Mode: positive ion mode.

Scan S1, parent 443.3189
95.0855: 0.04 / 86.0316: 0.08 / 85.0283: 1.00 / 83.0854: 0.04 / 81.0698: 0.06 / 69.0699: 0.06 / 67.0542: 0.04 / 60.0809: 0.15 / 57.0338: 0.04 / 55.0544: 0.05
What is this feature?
A weak lead: CAR 17:2;O2, C24H43NO6, [M+H]+. The selected precursor is its M+1 isotope peak. tR 367 s.

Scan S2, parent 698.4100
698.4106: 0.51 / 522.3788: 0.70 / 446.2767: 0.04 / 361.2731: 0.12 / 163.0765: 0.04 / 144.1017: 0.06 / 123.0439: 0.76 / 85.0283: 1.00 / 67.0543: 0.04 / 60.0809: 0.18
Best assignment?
Ion C36H60NO12+, likely [M+H]+ of C36H59NO12; structure open. tR 357 s.
Assigned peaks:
698.4106: C36H60NO12+ precursor
522.3788: C30H52NO6+
361.2731: C23H37O3+
144.1017: C7H14NO2+
123.0439: C7H7O2+
85.0283: C4H5O2+
67.0543: C5H7+
60.0809: C3H10N+

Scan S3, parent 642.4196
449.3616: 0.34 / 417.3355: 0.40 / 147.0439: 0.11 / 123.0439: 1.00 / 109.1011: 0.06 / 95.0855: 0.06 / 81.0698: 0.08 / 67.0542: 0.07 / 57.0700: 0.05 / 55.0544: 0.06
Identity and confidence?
Fragments with one fitting formula: 123.0439 C7H7O2+, 109.1011 C8H13+, 95.0855 C7H11+, 81.0698 C6H9+, 67.0542 C5H7+, 57.0700 C4H9+, 55.0544 C4H7+. tR 520 s.

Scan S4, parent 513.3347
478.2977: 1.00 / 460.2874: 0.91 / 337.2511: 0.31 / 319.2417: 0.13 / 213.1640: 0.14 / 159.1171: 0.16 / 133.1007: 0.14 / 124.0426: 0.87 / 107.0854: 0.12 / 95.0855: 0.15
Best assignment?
Ion formula probably C27H49N2O5S+. tR 380 s.
Structure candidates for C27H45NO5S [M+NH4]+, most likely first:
CC(CCC(=O)NCCS(C)(=O)=O)C1CCC2C3C(O)CC4CC(=O)CCC4(C)C3CCC12C (in silico), p=11%
something else, p=89%
Assigned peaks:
478.2977: C27H44NO4S+
460.2874: C27H42NO3S+
213.1640: C16H21+
159.1171: C12H15+
133.1007: C10H13+
124.0426: C3H10NO2S+
107.0854: C8H11+
95.0855: C7H11+

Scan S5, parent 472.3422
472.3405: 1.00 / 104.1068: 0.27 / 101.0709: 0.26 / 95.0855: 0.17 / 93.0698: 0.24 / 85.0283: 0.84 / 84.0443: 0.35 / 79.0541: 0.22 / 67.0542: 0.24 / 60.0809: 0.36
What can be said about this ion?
Ion formula probably C29H46NO4+. The call may need more than this one scan. tR 416 s.
Assigned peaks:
472.3405: C29H46NO4+ precursor
104.1068: C5H14NO+
95.0855: C7H11+
93.0698: C7H9+
85.0283: C4H5O2+
84.0443: C4H6NO+
79.0541: C6H7+
67.0542: C5H7+
60.0809: C3H10N+

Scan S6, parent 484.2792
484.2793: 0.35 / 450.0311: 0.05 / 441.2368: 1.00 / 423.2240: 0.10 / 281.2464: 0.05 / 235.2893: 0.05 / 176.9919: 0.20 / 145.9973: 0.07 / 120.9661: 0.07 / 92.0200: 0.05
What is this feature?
A weak lead: LPE O-18:3, C23H44NO6P, [M+Na]+. tR 449 s.
Assigned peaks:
484.2793: C23H44NNaO6P+ precursor
441.2368: C21H39NaO6P+
281.2464: C18H33O2+
176.9919: C3H7NaO5P+
145.9973: C2H6NNaO3P+

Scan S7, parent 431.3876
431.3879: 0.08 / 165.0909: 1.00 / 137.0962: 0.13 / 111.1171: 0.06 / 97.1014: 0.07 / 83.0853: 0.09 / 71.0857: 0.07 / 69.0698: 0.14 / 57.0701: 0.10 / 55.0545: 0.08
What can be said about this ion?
[M+H]+ of C29H50O2; a weak lead is alpha-Tocopherol, Cc1c(C)c2c(c(C)c1O)CCC(C)(CCCC(C)CCCC(C)CCCC(C)C)O2 or something close to it. tR 511 s.
Structure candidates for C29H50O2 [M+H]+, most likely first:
alpha-Tocopherol, Cc1c(C)c2c(c(C)c1O)CCC(C)(CCCC(C)CCCC(C)CCCC(C)C)O2, p=63%
COc1cc2c(c(C)c1C)OC(C)(CCCC(C)CCCC(C)CCCC(C)C)CC2, p=3%
something else, p=34%
Assigned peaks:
431.3879: C29H51O2+ precursor
165.0909: C10H13O2+
137.0962: C9H13O+
111.1171: C8H15+
97.1014: C7H13+
83.0853: C6H11+
71.0857: C5H11+
69.0698: C5H9+
57.0701: C4H9+
55.0545: C4H7+

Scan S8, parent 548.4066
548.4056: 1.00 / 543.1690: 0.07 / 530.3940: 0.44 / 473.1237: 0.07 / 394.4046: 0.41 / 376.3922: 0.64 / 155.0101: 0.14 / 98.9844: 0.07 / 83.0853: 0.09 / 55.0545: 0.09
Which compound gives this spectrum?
Fragments with one fitting formula: 83.0853 C6H11+, 55.0545 C4H7+. Candidate ion formulas, none certain: C31H54N3O5+ (score 0.11, explains 65%). tR 567 s.

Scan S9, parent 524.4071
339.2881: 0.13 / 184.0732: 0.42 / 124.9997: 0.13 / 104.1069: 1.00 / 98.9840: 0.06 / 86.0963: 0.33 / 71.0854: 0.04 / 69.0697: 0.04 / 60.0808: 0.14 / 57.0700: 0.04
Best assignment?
Ion C27H59NO6P+, likely [M+H]+ of C27H58NO6P; structure open. Class: Glycerophospholipids. tR 520 s.
Assigned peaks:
184.0732: C5H15NO4P+
124.9997: C2H6O4P+
104.1069: C5H14NO+
98.9840: H4O4P+
86.0963: C5H12N+
71.0854: C5H11+
69.0697: C5H9+
60.0808: C3H10N+
57.0700: C4H9+

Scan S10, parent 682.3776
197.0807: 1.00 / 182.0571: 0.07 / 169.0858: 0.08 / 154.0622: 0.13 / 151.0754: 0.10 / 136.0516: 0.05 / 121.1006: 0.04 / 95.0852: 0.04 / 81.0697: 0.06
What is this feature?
Fragments with one fitting formula: 81.0697 C6H9+. Candidate ion formulas, none certain: C35H56NO12+ (score 0.33, explains 85%). tR 414 s.

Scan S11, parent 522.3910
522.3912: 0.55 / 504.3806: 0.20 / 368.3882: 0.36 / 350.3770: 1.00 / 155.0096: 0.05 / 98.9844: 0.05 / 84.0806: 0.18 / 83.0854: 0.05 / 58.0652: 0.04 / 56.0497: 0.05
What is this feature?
A weak lead: LPE O-22:1, C27H56NO6P, [M+H]+. tR 566 s.
Assigned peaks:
522.3912: C27H57NO6P+ precursor
504.3806: C27H55NO5P+
368.3882: C24H50NO+
350.3770: C24H48N+
155.0096: C3H8O5P+
98.9844: H4O4P+
84.0806: C5H10N+
83.0854: C6H11+
58.0652: C3H8N+
56.0497: C3H6N+

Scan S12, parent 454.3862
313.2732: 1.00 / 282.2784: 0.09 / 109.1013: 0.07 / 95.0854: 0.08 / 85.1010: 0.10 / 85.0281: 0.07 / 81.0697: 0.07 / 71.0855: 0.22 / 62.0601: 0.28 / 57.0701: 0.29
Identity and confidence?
Ion formula probably C27H52NO4+. This scan alone may not settle the call. tR 455 s.
Assigned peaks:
313.2732: C19H37O3+
282.2784: C18H36NO+
109.1013: C8H13+
95.0854: C7H11+
85.1010: C6H13+
85.0281: C4H5O2+
81.0697: C6H9+
71.0855: C5H11+
62.0601: C2H8NO+
57.0701: C4H9+

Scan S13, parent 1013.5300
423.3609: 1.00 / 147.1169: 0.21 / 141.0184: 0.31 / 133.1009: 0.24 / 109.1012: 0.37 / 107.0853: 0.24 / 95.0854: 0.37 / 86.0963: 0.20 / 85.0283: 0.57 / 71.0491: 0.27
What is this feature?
Fragments with one fitting formula: 147.1169 C11H15+, 141.0184 C6H5O4+, 133.1009 C10H13+, 109.1012 C8H13+, 107.0853 C8H11+, 95.0854 C7H11+, 86.0963 C5H12N+, 85.0283 C4H5O2+, 71.0491 C4H7O+. tR 355 s.

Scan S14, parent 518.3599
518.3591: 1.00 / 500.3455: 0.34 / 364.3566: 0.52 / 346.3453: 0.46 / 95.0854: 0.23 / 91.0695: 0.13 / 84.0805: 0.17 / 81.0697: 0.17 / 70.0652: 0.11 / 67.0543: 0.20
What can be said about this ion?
A weak lead: LPE O-22:3, C27H52NO6P, [M+H]+. tR 513 s.
Assigned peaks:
518.3591: C27H53NO6P+ precursor
364.3566: C24H46NO+
346.3453: C24H44N+
95.0854: C7H11+
84.0805: C5H10N+
81.0697: C6H9+
70.0652: C4H8N+
67.0543: C5H7+

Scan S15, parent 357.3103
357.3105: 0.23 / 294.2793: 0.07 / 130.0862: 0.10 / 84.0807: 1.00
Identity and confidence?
Ion C20H41N2O3+, likely [M+H]+ of C20H40N2O3; structure open. Class: Carboxylic acids and derivatives. tR 398 s.
Structure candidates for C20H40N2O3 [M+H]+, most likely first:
N6-myristoyl lysine, CCCCCCCCCCCCCC(=O)NCCCCC(N)C(=O)O, p=13%
Lys-C14:0, CCCCCCCCCCCCCC(=O)NC(CCCCN)C(=O)O, p=13%
something else, p=74%
Assigned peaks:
357.3105: C20H41N2O3+ precursor
294.2793: C19H36NO+
130.0862: C6H12NO2+
84.0807: C5H10N+

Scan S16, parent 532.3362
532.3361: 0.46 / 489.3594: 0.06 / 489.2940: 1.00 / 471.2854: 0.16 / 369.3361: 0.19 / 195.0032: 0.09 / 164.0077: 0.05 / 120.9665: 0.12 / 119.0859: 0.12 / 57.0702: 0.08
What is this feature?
A weak lead: LPE 20:0, C25H52NO7P, [M+Na]+. tR 525 s.
Assigned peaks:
532.3361: C25H52NNaO7P+ precursor
489.2940: C23H47NaO7P+
471.2854: C23H45NaO6P+
369.3361: C23H45O3+
195.0032: C3H9NaO6P+
164.0077: C2H8NNaO4P+
119.0859: C9H11+
57.0702: C4H9+

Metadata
Organism or sample type: Mus musculus
MS platform: Q Exactive
Material: cecum
Extract: 70% methanol
Data set: BAAT knockout mouse metabolome
Keywords: Mouse, bile acid, BAAT
